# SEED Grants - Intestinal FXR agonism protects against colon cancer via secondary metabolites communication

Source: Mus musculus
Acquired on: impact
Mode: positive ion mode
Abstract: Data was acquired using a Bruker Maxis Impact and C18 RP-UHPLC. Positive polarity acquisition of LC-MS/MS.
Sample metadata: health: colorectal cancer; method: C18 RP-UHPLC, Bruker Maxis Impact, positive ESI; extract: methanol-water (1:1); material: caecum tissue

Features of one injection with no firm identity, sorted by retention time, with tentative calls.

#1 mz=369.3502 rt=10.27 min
95.0872 15
105.0694 21 C8H9+
107.0849 20 C8H11+
109.1004 29 C8H13+
119.0859 28 C9H11+
121.0998 20
133.1007 29 C10H13+
135.1178 36
145.0996 17
147.1153 100
149.1328 14 C11H17+
161.1312 75 C12H17+
175.1466 35
187.1484 18 C14H19+
189.1632 14 C14H21+
201.1649 20
215.1781 23 C16H23+
369.3488 35 C27H45+ precursor
Call: The ion is C27H45+. Class: Steroids and steroid derivatives. This scan alone may not settle the call.

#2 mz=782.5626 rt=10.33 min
83.0854 5 C6H11+
97.0638 4 C6H9O+
101.0703 5
104.1084 4
109.1054 7
146.9816 42 C2H5NaO4P+
164.9951 6
184.0726 100
282.2776 4 C18H36NO+
577.5163 27
580.5244 4 C34H71NNaO4+
599.4991 39
600.5045 18
601.5115 4
723.5040 28
724.4873 16 C38H72NNaO8P+ (loss of C4H10)
780.5662 7
782.5706 32
Call: Best ion formula, uncertain: C42H82NNaO8P+. Class: Glycerophospholipids.

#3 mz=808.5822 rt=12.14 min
125.0014 2
146.9804 28
184.0725 100
185.0775 3
603.5330 9 C39H71O4+
604.5394 4
625.5150 20
626.5204 6
627.5254 3
749.5092 14 C43H74O8P+ (loss of C3H9N)
750.5082 5 C42H73NO8P+ (loss of C4H10)
808.5832 17 C46H83NO8P+ precursor
Call: Probably PC 38:5, C46H82NO8P, as [M+H]+. Another ion of the same compound would help confirm this.

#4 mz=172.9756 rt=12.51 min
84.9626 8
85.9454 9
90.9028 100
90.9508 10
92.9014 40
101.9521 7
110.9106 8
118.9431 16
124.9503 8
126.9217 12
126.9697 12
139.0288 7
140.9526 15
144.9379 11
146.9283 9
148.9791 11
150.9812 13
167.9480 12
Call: Likely inorganic or metal-containing ion.
